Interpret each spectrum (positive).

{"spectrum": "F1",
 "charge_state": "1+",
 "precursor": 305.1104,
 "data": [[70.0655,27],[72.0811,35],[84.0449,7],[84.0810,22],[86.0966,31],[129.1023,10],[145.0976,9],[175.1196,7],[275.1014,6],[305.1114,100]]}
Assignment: Likely formula C13H18N2O5 ([M+Na]+, ion C13H18N2NaO5+). Likely class: Carboxylic acids and derivatives. Estimated probability 0.85. It comes off at 44 s.
Annotated peaks: 70.0655: C4H8N+; 72.0811: C4H10N+; 84.0449: C4H6NO+; 84.0810: C5H10N+; 86.0966: C5H12N+; 129.1023: C6H13N2O+; 145.0976: C6H13N2O2+; 275.1014: C12H16N2NaO4+ loss of CH2O; 305.1114: C13H18N2NaO5+ (precursor)

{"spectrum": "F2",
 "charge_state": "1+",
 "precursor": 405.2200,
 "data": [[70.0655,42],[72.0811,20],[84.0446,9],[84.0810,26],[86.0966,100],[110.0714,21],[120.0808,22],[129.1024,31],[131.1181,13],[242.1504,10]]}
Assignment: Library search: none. Candidate ion formulas, none certain: C22H33N2O3S+ (86% of fragment height). Low-mass fragments fit 131.1181 C6H15N2O+, 129.1024 C6H13N2O+, 120.0808 C8H10N+, 110.0714 C5H8N3+, 86.0966 C5H12N+, 84.0810 C5H10N+, 84.0446 C4H6NO+, 72.0811 C4H10N+, 70.0655 C4H8N+. Commonly read as 120.0808 (phenylalanine immonium), 110.0714 (histidine immonium), 86.0966 (leucine or isoleucine immonium), though other structures fit. It comes off at 164 s.

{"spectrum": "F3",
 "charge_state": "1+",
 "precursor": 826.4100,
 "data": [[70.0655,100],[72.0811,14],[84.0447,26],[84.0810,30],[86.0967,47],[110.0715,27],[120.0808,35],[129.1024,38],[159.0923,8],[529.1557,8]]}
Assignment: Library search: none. Formula: undetermined. Low-mass fragments fit 159.0923 C10H11N2+, 129.1024 C6H13N2O+, 120.0808 C8H10N+, 110.0715 C5H8N3+, 86.0967 C5H12N+, 84.0810 C5H10N+, 84.0447 C4H6NO+, 72.0811 C4H10N+, 70.0655 C4H8N+. Commonly read as 120.0808 (phenylalanine immonium), 110.0715 (histidine immonium), 86.0967 (leucine or isoleucine immonium), though other structures fit. It comes off at 174 s.

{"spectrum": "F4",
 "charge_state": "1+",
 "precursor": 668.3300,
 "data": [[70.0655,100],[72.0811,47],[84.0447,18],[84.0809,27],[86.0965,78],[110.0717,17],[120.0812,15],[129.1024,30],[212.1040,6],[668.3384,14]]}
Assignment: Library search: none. Formula: undetermined. Low-mass fragments fit 129.1024 C6H13N2O+, 120.0812 C8H10N+, 110.0717 C5H8N3+, 86.0965 C5H12N+, 84.0809 C5H10N+, 84.0447 C4H6NO+, 72.0811 C4H10N+, 70.0655 C4H8N+. Commonly read as 120.0812 (phenylalanine immonium), 110.0717 (histidine immonium), 86.0965 (leucine or isoleucine immonium), though other structures fit. It comes off at 200 s.

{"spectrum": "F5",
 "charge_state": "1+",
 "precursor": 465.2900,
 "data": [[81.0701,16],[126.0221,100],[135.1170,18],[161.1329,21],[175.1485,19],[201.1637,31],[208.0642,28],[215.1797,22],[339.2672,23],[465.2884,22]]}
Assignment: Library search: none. Candidate ion formulas, none certain: C32H37N2O+ (100% of fragment height). Low-mass fragments fit 161.1329 C12H17+, 135.1170 C10H15+, 81.0701 C6H9+. It comes off at 244 s.

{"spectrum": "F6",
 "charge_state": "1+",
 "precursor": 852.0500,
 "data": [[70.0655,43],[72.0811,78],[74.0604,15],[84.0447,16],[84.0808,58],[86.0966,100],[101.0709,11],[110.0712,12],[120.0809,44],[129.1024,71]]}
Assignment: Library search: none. Formula: undetermined. Low-mass fragments fit 129.1024 C6H13N2O+, 120.0809 C8H10N+, 110.0712 C5H8N3+, 101.0709 C4H9N2O+, 86.0966 C5H12N+, 84.0808 C5H10N+, 84.0447 C4H6NO+, 74.0604 C3H8NO+, 72.0811 C4H10N+, 70.0655 C4H8N+. Commonly read as 120.0809 (phenylalanine immonium), 86.0966 (leucine or isoleucine immonium), 84.0808 (lysine or pipecolate immonium), though other structures fit. It comes off at 297 s.

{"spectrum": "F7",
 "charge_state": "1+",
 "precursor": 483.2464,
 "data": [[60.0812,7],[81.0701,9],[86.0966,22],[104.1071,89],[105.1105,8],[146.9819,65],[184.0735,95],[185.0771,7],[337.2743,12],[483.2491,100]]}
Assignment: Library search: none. Formula: undetermined. Low-mass fragments fit 104.1071 C5H14NO+, 86.0966 C5H12N+, 81.0701 C6H9+, 60.0812 C3H10N+. Commonly read as 104.1071 (choline), though other structures fit. It comes off at 355 s.

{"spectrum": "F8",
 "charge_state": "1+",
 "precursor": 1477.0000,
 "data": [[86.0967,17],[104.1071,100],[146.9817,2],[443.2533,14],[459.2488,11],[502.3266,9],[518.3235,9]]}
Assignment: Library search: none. Formula: undetermined. Low-mass fragments fit 104.1071 C5H14NO+, 86.0967 C5H12N+. Commonly read as 104.1071 (choline), 86.0967 (leucine or isoleucine immonium), though other structures fit. It comes off at 379 s.

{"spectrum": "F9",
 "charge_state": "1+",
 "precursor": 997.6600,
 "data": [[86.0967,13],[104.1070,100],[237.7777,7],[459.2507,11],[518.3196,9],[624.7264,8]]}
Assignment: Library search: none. Formula: undetermined. Low-mass fragments fit 104.1070 C5H14NO+, 86.0967 C5H12N+. Commonly read as 104.1070 (choline), though other structures fit. It comes off at 412 s.

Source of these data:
Organism: Mus musculus
MS platform: Q Exactive
Run details: method: reverse phase C18, positive ESI, Q Exactive; material: stomach; extract: methanol-water (1:1)
Dataset: ABX 3D Mouse Plates 1-16
